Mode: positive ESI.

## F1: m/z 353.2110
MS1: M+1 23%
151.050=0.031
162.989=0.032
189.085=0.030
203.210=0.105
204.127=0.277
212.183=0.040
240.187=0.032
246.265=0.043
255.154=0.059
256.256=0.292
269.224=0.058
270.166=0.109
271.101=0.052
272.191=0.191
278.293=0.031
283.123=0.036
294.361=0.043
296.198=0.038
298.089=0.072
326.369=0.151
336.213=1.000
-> Composition C23H29O3+; not identified further. A better scan would help confirm this. Some main peaks are unassigned, so the spectrum may be mixed. Eluted at 96.0 min. Collision energy 35.

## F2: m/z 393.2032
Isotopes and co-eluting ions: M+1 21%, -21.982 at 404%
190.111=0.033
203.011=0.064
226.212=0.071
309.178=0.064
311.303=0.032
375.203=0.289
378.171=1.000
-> Composition C23H30NaO4+; not identified further. This ion alone may not settle the call. Some main peaks are unassigned, so the spectrum may be mixed. Eluted at 96.1 min. Collision energy 35.

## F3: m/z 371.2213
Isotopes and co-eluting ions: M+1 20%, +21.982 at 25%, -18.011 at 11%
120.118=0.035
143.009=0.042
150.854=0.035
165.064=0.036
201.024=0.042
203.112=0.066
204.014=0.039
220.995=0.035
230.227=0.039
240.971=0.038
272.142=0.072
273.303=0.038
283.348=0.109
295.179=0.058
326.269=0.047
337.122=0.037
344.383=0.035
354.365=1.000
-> Composition C23H31O4+; not identified further. A better scan would help confirm this. Some main peaks are unassigned, so the spectrum may be mixed. Eluted at 96.1 min. Collision energy 35.

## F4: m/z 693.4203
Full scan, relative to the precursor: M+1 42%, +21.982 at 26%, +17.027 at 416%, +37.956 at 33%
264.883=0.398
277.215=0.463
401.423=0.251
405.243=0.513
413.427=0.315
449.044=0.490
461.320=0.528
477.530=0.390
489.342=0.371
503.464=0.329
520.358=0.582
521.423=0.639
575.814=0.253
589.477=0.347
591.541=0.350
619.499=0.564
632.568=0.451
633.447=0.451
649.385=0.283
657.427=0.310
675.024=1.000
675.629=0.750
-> Best ion formula, uncertain: C38H61O11+. Some main peaks are unassigned, so the spectrum may be mixed. Eluted at 96.1 min. Collision energy 35.

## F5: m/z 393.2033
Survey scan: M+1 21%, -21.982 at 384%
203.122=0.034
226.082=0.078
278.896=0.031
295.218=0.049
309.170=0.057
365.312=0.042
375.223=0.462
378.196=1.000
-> Composition C23H30NaO4+; not identified further. This ion alone may not settle the call. Some main peaks are unassigned, so the spectrum may be mixed. Eluted at 96.1 min. Collision energy 35.

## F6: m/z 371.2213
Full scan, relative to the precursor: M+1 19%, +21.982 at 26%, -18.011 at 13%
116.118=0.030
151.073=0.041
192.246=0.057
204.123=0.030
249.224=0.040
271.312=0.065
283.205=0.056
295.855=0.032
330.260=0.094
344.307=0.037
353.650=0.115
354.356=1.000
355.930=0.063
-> Composition C23H31O4+; not identified further. A better scan would help confirm this. Some main peaks are unassigned, so the spectrum may be mixed. Eluted at 96.1 min. Collision energy 35.

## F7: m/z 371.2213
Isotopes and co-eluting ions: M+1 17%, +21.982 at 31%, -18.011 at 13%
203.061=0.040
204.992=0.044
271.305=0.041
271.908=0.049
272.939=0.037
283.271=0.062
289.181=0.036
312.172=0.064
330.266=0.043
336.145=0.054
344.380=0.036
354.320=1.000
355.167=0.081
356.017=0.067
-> Composition C23H31O4+; not identified further. A better scan would help confirm this. Some main peaks are unassigned, so the spectrum may be mixed. Eluted at 96.1 min. Collision energy 35.

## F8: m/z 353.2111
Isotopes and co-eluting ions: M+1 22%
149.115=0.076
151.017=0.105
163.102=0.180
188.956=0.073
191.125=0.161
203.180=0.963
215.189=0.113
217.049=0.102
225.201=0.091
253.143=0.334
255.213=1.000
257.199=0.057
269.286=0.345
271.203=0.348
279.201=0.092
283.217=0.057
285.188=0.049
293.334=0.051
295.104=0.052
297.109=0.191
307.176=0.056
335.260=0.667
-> Composition C23H29O3+; not identified further. A better scan would help confirm this. Some main peaks are unassigned, so the spectrum may be mixed. Eluted at 96.2 min. Collision energy 35.

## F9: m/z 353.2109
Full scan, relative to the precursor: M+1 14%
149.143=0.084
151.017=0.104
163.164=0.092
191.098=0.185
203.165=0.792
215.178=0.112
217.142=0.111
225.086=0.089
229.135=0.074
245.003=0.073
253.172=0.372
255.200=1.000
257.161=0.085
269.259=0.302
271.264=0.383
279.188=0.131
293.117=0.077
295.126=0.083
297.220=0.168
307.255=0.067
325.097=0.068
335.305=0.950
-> Composition C23H29O3+; not identified further. A better scan would help confirm this. Some main peaks are unassigned, so the spectrum may be mixed. Eluted at 96.2 min. Collision energy 35.

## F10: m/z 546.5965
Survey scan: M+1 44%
294.329=0.069
296.332=1.000 "C20H42N+"
297.371=0.157
528.603=0.057
529.349=0.278
-> Best ion formula, uncertain: C38H76N+. Eluted at 96.2 min. Collision energy 35.
Candidates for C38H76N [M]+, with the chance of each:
dimethyl-bis[(Z)-octadec-9-enyl]azanium, CCCCCCCCC=CCCCCCCCC[N+](C)(C)CCCCCCCCC=CCCCCCCCC, p=0.39
dimethyl-bis(octadec-1-enyl)azanium, CCCCCCCCCCCCCCCCC=C[N+](C)(C)C=CCCCCCCCCCCCCCCCC, p=0.06
other, p=0.55

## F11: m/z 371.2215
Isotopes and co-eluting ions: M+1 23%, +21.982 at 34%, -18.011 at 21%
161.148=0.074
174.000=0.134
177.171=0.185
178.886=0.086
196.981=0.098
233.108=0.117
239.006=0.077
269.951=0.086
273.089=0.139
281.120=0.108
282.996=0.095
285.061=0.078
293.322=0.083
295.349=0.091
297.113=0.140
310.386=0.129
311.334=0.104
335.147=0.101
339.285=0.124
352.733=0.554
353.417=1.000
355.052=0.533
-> Best ion formula, uncertain: C23H31O4+. This ion alone may not settle the call. Some main peaks are unassigned, so the spectrum may be mixed. Eluted at 96.3 min. Collision energy 35.

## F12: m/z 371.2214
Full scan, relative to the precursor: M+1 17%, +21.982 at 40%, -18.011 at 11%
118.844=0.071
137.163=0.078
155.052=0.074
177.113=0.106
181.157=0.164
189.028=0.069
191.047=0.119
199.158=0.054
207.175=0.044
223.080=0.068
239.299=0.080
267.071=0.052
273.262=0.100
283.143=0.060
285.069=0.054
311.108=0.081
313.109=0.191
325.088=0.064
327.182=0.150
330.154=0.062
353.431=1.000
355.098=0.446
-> Best ion formula, uncertain: C23H31O4+. This ion alone may not settle the call. Some main peaks are unassigned, so the spectrum may be mixed. Eluted at 96.4 min. Collision energy 35.

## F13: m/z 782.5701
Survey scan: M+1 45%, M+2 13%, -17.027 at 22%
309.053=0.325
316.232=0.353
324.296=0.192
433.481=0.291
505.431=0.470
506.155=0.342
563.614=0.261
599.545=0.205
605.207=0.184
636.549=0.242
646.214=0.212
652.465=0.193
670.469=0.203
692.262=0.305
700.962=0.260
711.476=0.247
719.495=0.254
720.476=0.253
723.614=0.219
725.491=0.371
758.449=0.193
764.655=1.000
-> Best ion formula, uncertain: C44H81NO8P+. Eluted at 96.5 min. Collision energy 35.

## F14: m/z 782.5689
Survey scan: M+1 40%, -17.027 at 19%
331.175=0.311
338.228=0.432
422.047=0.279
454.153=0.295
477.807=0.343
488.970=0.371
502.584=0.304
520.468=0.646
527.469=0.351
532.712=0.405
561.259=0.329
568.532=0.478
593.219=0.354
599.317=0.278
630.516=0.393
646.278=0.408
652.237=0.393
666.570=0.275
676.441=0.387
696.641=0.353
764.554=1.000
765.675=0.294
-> Best ion formula, uncertain: C44H81NO8P+. Some main peaks are unassigned, so the spectrum may be mixed. Eluted at 96.5 min. Collision energy 35.

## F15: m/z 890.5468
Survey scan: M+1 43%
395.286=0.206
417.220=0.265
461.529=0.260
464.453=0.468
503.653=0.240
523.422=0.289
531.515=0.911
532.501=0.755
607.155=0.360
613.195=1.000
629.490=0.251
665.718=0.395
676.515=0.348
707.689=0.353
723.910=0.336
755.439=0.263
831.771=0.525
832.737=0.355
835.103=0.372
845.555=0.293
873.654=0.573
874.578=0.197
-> Best ion formula, uncertain: C45H80NO16+. Some main peaks are unassigned, so the spectrum may be mixed. Eluted at 96.5 min. Collision energy 35.

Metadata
Listed for the study as a whole: Petroselinum crispum, blank sample
MS platform: LTQ-FT (Thermo Fisher Scientific)
Sample metadata: cultivar: Paramount; treatment: greenhouse grown; tissue: shoot; organism: Petroselinum crispum
Dataset: LC-MS analysis of parsley
